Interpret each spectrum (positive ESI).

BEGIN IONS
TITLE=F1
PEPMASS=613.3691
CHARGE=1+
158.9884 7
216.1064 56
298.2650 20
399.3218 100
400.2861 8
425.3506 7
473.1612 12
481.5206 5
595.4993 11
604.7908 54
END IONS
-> Best ion formula, uncertain: C34H54NaO8+. Much of the strong signal is not assigned to this ion. RT 796 s.

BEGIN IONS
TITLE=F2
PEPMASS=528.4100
117.0908 9 C6H13O2+
133.0857 100 C6H13O3+
141.1634 8 C10H21+
177.1118 37 C8H17O4+
221.1370 7 C10H21O5+
229.2165 16 C14H29O2+
273.2385 4
327.1999 7 C14H31O8+
371.2276 12 C16H35O9+ loss of C10H23N
511.3830 9 C26H55O9+ loss of NH3
END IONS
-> Tentatively CCCCCCCCCCOCCOCCOCCOCCOCCOCCOCCOCCO or a related isomer (C26H54O9, [M+NH4]+). Likely class: Organooxygen compounds. RT 802 s.
Possible structures for C26H54O9 [M+NH4]+ (probability): CCCCCCCCCCOCCOCCOCCOCCOCCOCCOCCOCCO (0.52); CC(C)CCCCCCCOCCOCCOCCOCCOCCOCCOCCOCCO (0.04); not listed (0.44)

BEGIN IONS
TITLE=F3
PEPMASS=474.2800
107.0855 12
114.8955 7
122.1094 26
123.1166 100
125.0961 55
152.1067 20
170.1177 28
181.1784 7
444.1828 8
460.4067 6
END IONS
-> Candidate ion formulas, none certain: C20H45NO9P+ (71% of fragment height). By mass alone: 170.1177 C9H16NO2+, 125.0961 C8H13O+, 123.1166 C9H15+, 107.0855 C8H11+. RT 803 s.

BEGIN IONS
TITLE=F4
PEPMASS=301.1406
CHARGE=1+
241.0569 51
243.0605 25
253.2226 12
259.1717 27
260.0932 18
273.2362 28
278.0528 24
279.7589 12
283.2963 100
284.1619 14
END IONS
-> Composition C16H22NaO4+; not identified further. Another ion of the same compound would help confirm this. Much of the strong signal is not assigned to this ion. RT 805 s.

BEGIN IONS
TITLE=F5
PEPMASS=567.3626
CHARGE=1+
123.1167 2 C9H15+
202.1072 11 C9H16NO4+
284.1854 2
324.2170 2
327.2275 1
367.2596 1
445.2531 2
485.2855 48 C24H41N2O8+ loss of C6H10
511.3008 2 C26H43N2O8+ loss of C4H8
567.3634 100 precursor
END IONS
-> Ion C30H51N2O8+, likely [M+H]+ of C30H50N2O8; structure open. RT 809 s.

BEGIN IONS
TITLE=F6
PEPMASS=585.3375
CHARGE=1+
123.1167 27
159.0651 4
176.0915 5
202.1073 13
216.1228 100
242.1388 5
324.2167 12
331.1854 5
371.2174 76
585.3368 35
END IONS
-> Candidate ion formulas, none certain: C29H49N2O10+ (100% of fragment height). By mass alone: 123.1167 C9H15+. RT 826 s.

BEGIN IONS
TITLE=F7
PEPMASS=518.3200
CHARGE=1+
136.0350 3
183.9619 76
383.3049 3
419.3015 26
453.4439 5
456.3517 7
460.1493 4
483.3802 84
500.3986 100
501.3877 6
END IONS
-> Best ion formula, uncertain: C24H50NNaO7P+. Much of the strong signal is not assigned to this ion. RT 834 s.

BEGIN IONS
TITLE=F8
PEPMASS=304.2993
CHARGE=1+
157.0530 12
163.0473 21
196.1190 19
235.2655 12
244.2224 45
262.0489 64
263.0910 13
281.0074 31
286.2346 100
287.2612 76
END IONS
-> Best ion formula, uncertain: C21H38N+. Much of the strong signal is not assigned to this ion. RT 849 s.

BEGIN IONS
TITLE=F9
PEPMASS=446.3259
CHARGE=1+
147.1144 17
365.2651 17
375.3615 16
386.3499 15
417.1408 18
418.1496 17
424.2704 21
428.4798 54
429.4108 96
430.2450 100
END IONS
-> Best ion formula, uncertain: C27H44NO4+. Much of the strong signal is not assigned to this ion. RT 861 s.

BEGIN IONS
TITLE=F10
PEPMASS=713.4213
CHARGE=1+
123.1168 8 C9H15+
159.0653 5 C7H11O4+
216.1229 100 C10H18NO4+
242.1387 6 C12H20NO4+
298.2011 12 C16H28NO4+
499.3013 10 C25H43N2O8+
713.4219 30 precursor
END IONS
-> Best ion formula, uncertain: C36H61N2O12+. RT 862 s.

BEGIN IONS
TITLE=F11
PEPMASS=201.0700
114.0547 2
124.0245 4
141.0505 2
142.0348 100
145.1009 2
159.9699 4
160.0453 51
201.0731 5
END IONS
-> Likely magnesium adduct ion: MgC6H13N2O4+. RT 869 s.

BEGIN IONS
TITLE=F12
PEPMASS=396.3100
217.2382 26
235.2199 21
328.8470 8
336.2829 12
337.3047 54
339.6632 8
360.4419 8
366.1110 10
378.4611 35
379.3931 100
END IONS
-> Best ion formula, uncertain: C23H42NO4+. Much of the strong signal is not assigned to this ion. RT 879 s.

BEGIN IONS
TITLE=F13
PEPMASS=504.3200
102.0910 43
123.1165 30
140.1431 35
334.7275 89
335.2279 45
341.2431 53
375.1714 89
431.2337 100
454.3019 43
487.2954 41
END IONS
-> Losses from the precursor: NH3 to 487.2954. By mass alone: 140.1431 C9H18N+, 123.1165 C9H15+. RT 887 s.

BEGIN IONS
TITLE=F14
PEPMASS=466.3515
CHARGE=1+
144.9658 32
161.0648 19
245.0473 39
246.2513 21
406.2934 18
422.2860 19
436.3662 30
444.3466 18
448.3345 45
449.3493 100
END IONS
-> Best ion formula, uncertain: C27H48NO5+. RT 896 s.

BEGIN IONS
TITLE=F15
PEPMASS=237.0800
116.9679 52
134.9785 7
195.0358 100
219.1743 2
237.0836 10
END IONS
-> Likely calcium adduct ion: CaC8H21O3S+. RT 896 s.

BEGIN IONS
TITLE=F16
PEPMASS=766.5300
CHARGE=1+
121.0646 19 C8H9O+
131.0701 8 C6H11O3+
133.0858 100 C6H13O3+
147.0803 14 C10H11O+
149.0959 8 C10H13O+
165.0906 17 C10H13O2+
177.1120 20 C8H17O4+
184.0733 10 C9H12O4+•
247.2051 64 C17H27O+
291.2315 81 C19H31O2+
END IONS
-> Tentatively CCCCCCCCCc1ccc(OCCOCCOCCOCCOCCOCCOCCOCCOCCOCCOCCOCCO)cc1 or a related isomer (C39H72O13, [M+NH4]+). Likely class: Phenol ethers. RT 900 s.
Possible structures for C39H72O13 [M+NH4]+ (probability): CCCCCCCCCc1ccc(OCCOCCOCCOCCOCCOCCOCCOCCOCCOCCOCCOCCO)cc1 (0.36); CCC(C)CCC(CC)c1ccc(OCCOCCOCCOCCOCCOCCOCCOCCOCCOCCOCCOCCO)cc1 (0.04); CCCCCCC(C)(C)c1ccc(OCCOCCOCCOCCOCCOCCOCCOCCOCCOCCOCCOCCO)cc1 (0.03); not listed (0.57)

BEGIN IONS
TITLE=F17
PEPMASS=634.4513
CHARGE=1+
121.0647 20 C8H9O+
131.0704 8 C6H11O3+
133.0858 100 C6H13O3+
147.0804 14 C10H11O+
165.0908 31 C10H13O2+
177.1122 27 C8H17O4+
184.0728 29 C9H12O4+•
209.1168 9 C12H17O3+
247.2053 54 C17H27O+
291.2316 94 C19H31O2+
END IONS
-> Tentatively Nonoxynol-9, CCCCCCCCCc1ccc(OCCOCCOCCOCCOCCOCCOCCOCCOCCO)cc1 (C33H60O10, [M+NH4]+). Likely class: Phenol ethers. RT 928 s.
Possible structures for C33H60O10 [M+NH4]+ (probability): Nonoxynol-9, CCCCCCCCCc1ccc(OCCOCCOCCOCCOCCOCCOCCOCCOCCO)cc1 (0.66); CCC(C)CC(C)(CC)c1ccc(OCCOCCOCCOCCOCCOCCOCCOCCOCCO)cc1 (0.06); CCC(C)CCC(CC)c1ccc(OCCOCCOCCOCCOCCOCCOCCOCCOCCO)cc1 (0.05); CCCCCCC(C)(C)c1ccc(OCCOCCOCCOCCOCCOCCOCCOCCOCCO)cc1 (0.04); not listed (0.19)

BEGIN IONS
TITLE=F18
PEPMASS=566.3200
104.1068 3
146.9817 49 C2H5NaO4P+
184.0730 2
327.2157 2
361.2735 15 C23H37O3+
383.2555 24
507.2478 100 C25H41NaO7P+ loss of C3H9N
510.2828 19
566.3177 32 precursor
END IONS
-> Ion C28H50NNaO7P+, likely [M+Na]+ of C28H50NO7P; structure open. Likely class: Glycerophospholipids. RT 934 s.

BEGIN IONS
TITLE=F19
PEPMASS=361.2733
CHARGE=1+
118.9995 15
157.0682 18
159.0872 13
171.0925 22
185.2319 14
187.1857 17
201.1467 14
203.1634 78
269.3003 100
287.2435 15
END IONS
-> Composition C23H37O3+; not identified further. A better scan would help confirm this. Much of the strong signal is not assigned to this ion. RT 944 s.

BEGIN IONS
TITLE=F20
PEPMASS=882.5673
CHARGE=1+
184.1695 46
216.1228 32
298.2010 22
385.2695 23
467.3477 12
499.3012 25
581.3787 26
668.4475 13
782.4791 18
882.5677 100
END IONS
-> Unassigned. RT 969 s.

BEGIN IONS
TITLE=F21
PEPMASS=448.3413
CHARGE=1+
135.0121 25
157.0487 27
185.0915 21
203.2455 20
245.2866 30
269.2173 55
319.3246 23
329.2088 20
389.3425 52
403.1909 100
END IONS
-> Best ion formula, uncertain: C27H46NO4+. Much of the strong signal is not assigned to this ion. RT 988 s.

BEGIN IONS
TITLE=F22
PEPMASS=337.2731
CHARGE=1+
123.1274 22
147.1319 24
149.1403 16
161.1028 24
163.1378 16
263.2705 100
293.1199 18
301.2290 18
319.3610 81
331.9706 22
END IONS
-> Composition C21H37O3+; not identified further. A better scan would help confirm this. Much of the strong signal is not assigned to this ion. RT 992 s.

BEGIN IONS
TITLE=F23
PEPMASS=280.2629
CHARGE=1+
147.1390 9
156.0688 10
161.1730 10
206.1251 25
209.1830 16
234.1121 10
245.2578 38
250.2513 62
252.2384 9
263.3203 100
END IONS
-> Best ion formula, uncertain: C18H34NO+. Much of the strong signal is not assigned to this ion. RT 998 s.

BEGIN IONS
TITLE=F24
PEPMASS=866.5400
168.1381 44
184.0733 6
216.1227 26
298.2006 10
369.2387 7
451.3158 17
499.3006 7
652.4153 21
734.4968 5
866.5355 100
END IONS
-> Losses from the precursor: C5H8O4 to 734.4968. RT 1006 s.

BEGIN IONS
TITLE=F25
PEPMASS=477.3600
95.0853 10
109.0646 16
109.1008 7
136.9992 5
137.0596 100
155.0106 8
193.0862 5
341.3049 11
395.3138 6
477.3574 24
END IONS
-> Candidate ion formulas, none certain: C26H53O5S+ (83% of fragment height). By mass alone: 109.1008 C8H13+, 95.0853 C7H11+. RT 1008 s.

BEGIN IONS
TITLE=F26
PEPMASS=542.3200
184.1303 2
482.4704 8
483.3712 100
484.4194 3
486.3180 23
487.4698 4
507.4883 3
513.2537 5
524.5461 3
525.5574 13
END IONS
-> Composition C26H50NNaO7P+; not identified further. A better scan would help confirm this. Much of the strong signal is not assigned to this ion. RT 1018 s.

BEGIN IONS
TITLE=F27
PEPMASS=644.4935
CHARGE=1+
131.0703 3
133.0858 100 C6H13O3+
175.0964 3
177.1120 24 C8H17O4+
184.0729 11 C9H12O4+•
221.1378 3
459.2762 3
511.2015 2
529.2153 2
END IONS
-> Tentatively CCCCCCCCCCCCOCCOCCOCCOCCOCCOCCOCCOCCOCCOCCO or a related isomer (C32H66O11, [M+NH4]+). Likely class: Organooxygen compounds. RT 1018 s.
Possible structures for C32H66O11 [M+NH4]+ (probability): CCCCCCCCCCCCOCCOCCOCCOCCOCCOCCOCCOCCOCCOCCO (0.67); not listed (0.33)

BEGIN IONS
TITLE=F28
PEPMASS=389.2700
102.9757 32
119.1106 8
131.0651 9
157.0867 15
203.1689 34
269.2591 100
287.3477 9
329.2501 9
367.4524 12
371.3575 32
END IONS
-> Best ion formula, uncertain: C24H37O4+. A better scan would help confirm this. Much of the strong signal is not assigned to this ion. RT 1027 s.

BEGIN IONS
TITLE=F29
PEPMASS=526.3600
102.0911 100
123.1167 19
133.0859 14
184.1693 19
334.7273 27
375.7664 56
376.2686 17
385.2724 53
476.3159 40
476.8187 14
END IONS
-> By mass alone: 133.0859 C6H13O3+, 123.1167 C9H15+. RT 1042 s.

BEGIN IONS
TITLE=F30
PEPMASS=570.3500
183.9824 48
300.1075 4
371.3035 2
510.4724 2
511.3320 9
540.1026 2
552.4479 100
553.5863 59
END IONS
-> Composition C30H53NO7P+; not identified further. A better scan would help confirm this. Much of the strong signal is not assigned to this ion. RT 1053 s.

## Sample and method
Species: Papio anubis
Instrument: LTQ Orbitrap Velos (Thermo Scientific)
Preparation in this study: Lipid extraction from fetal left ventricle tissue; nanoACQUITY UPLC HSS T3 reverse-phase column, positive ESI, LTQ Orbitrap Velos, m/z 200-2000.
Material: fetal cardiac tissue
Title: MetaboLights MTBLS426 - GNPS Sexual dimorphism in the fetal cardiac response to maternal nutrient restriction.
Keywords: Papio anubis
